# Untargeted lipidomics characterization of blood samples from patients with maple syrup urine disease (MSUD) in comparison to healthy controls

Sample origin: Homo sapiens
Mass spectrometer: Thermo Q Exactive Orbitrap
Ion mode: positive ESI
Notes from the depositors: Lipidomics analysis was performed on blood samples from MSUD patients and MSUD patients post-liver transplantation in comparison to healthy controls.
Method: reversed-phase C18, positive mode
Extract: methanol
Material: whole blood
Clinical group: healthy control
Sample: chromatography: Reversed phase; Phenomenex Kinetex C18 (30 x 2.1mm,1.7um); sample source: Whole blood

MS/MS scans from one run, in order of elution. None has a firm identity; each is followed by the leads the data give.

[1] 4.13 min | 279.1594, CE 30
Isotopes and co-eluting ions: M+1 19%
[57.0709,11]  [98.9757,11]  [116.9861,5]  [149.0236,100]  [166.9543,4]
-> Ion C16H23O4+, likely [M+H]+ of C16H22O4; structure open. Confidence 0.98.
Candidates for C16H22O4 [M+H]+, with the chance of each: MEHP, CCCCC(CC)COC(=O)c1ccccc1C(=O)O (0.30); Dibutyl phthalate, CCCCOC(=O)c1ccccc1C(=O)OCCCC (0.08); Octyl hydrogen phthalate, CCCCCCCCOC(=O)c1ccccc1C(=O)O (0.06); Diisobutyl phthalate, CC(C)COC(=O)c1ccccc1C(=O)OCC(C)C (0.04); none of these (0.52)
Annotated peaks: 57.0709 C4H9+; 149.0236 C8H5O3+ (C8H18O lost)

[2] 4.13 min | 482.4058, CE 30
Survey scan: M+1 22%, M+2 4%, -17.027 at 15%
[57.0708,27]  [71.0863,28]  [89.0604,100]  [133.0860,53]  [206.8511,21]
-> Ion C25H56NO7+, likely [M+NH4]+ of C25H52O7; structure open. Likely class: Organooxygen compounds. A better scan would help confirm this. Confidence 0.92.
Candidates for C25H52O7 [M+NH4]+, with the chance of each: CCCCCCCCCCCCCOCCOCCOCCOCCOCCOCCO (0.43); none of these (0.57)
Annotated peaks: 57.0708 C4H9+; 71.0863 C5H11+

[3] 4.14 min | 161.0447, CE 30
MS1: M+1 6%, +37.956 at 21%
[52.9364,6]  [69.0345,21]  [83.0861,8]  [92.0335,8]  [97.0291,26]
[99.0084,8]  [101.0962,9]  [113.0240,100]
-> Best ion formula, uncertain: C6H9O5+. Confidence 0.88.
Candidates for C6H8O5 [M+H]+, with the chance of each: 2-(1,2-dihydroxyethyl)-4-hydroxy-2H-furan-5-one, O=C1OC(C(O)CO)C=C1O (0.13); 2-[(1S)-1,2-dihydroxyethyl]-3-hydroxy-2H-furan-5-one, O=C1C=C(O)C(C(O)CO)O1 (0.05); none of these (0.82)
Annotated peaks: 69.0345 C4H5O+ (C2H4O4 lost); 97.0291 C5H5O2+ (CH2O2 + H2O lost); 99.0084 C4H3O3+ (C2H6O2 lost); 113.0240 C5H5O3+ (CH4O2 lost)

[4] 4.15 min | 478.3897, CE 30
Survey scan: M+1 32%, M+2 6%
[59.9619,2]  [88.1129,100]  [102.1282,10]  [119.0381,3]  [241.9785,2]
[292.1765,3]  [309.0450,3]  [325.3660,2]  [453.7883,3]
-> Best ion formula, uncertain: C29H52NO4+. A better scan would help confirm this. Confidence 0.86.
Annotated peaks: 88.1129 C5H14N+; 102.1282 C6H16N+

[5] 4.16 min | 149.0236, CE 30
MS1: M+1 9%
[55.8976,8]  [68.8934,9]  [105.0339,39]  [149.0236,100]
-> Best ion formula, uncertain: C8H5O3+. Possibly formed in the source. Confidence 0.81.
Annotated peaks: 105.0339 C7H5O+ (CO2 lost); 149.0236 precursor

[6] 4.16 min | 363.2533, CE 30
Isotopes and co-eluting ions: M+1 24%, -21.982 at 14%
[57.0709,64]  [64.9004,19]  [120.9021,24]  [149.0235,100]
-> Tentatively Diheptyl phthalate, CCCCCCCOC(=O)c1ccccc1C(=O)OCCCCCCC or a related isomer (C22H34O4, [M+H]+). Likely class: Benzene and substituted derivatives. Confidence 0.64.
Candidates for C22H34O4 [M+H]+, with the chance of each: Diheptyl phthalate, CCCCCCCOC(=O)c1ccccc1C(=O)OCCCCCCC (0.34); Diisoheptyl phthalate, CC(C)CCCCOC(=O)c1ccccc1C(=O)OCCCCC(C)C (0.16); 2-(12-methyltridecoxycarbonyl)benzoic acid, CC(C)CCCCCCCCCCCOC(=O)c1ccccc1C(=O)O (0.05); Butyl decyl phthalate, CCCCCCCCCCOC(=O)c1ccccc1C(=O)OCCCC (0.04); 2-tetradecoxycarbonylbenzoic acid, CCCCCCCCCCCCCCOC(=O)c1ccccc1C(=O)O (0.03); none of these (0.38)
Annotated peaks: 57.0709 C4H9+; 149.0235 C8H5O3+

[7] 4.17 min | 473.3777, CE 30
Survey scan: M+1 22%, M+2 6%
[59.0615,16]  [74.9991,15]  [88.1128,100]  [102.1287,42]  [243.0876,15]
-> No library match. No formula scored well.

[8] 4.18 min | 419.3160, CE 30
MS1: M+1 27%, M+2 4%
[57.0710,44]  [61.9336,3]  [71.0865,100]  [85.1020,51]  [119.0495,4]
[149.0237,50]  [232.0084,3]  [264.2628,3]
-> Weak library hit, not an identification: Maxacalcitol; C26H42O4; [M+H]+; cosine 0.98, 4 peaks. Ranked ion formulas (unconfirmed): C26H43O4+ (69% of fragment height). Under C26H43O4+: fragments: 149.0237 C8H5O3+, 85.1020 C6H13+, 71.0865 C5H11+, 57.0710 C4H9+.

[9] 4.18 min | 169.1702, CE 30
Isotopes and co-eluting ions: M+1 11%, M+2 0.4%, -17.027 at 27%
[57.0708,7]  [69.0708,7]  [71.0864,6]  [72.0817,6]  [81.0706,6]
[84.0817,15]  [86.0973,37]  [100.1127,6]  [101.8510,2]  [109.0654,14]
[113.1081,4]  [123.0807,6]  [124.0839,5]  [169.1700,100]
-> Ion C10H21N2+, likely [M+H]+ of C10H20N2; structure open. Confidence 0.73.
Annotated peaks: 57.0708 C4H9+ (C6H12N2 lost); 69.0708 C5H9+ (C5H12N2 lost); 71.0864 C5H11+ (C5H10N2 lost); 72.0817 C4H10N+ (C6H11N lost); 81.0706 C6H9+ (C4H12N2 lost); 84.0817 C5H10N+ (C5H11N lost); 86.0973 C5H12N+ (C5H9N lost); 100.1127 C6H14N+ (C4H7N lost); 113.1081 C6H13N2+ (C4H8 lost); 169.1700 precursor

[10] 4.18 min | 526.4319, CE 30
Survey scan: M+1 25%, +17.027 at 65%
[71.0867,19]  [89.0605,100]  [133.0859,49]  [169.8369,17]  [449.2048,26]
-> Best ion formula, uncertain: C27H60NO8+. Confidence 0.53.
Candidates for C27H56O8 [M+NH4]+, with the chance of each: CCCCCCCCCCCCCOCCOCCOCCOCCOCCOCCOCCO (0.12); CCCCCCCCOCCOCCOCCOCCOCCOCCOCCOCC(C)CC (0.03); none of these (0.85)
Annotated peaks: 71.0867 C5H11+

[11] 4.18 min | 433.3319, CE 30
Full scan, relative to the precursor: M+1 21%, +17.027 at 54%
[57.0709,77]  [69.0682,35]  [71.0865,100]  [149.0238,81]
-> Ion C27H45O4+, likely [M+H]+ of C27H44O4; structure open. Likely class: Benzene and substituted derivatives. Confidence 0.86.
Candidates for C27H44O4 [M+H]+, with the chance of each: CC(C)CCCCCCCOC(=O)c1ccccc1C(=O)OCCCCCCC(C)C (0.13); 2-O-decyl 1-O-nonyl benzene-1,2-dicarboxylate, CCCCCCCCCCOC(=O)c1ccccc1C(=O)OCCCCCCCCC (0.05); CC(C)CCCCCCCCOC(=O)c1ccccc1C(=O)OCCCCCC(C)C (0.05); none of these (0.77)
Annotated peaks: 57.0709 C4H9+; 71.0865 C5H11+; 149.0238 C8H5O3+

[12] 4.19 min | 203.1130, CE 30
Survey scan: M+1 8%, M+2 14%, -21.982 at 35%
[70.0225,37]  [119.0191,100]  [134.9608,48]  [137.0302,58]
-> Probably not a sample metabolite as such: magnesium adduct ion, MgC8H19O4+. A better scan would help confirm this. Confidence 0.78.

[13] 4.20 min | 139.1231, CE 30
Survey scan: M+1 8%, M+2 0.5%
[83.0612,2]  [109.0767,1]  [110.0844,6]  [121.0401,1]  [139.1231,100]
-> Ion C8H15N2+, likely [M+H]+ of C8H14N2; structure open. Confidence 0.81.
Annotated peaks: 83.0612 C4H7N2+ (C4H8 lost); 109.0767 C6H9N2+ (C2H6 lost); 139.1231 precursor

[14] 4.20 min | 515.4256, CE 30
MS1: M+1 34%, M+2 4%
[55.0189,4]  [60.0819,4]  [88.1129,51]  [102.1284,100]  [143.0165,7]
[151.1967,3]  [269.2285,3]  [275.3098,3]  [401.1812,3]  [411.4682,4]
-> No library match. No formula scored well.

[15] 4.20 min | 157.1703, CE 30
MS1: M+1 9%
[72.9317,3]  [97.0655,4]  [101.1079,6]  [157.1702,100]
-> Best ion formula, uncertain: C9H21N2+.
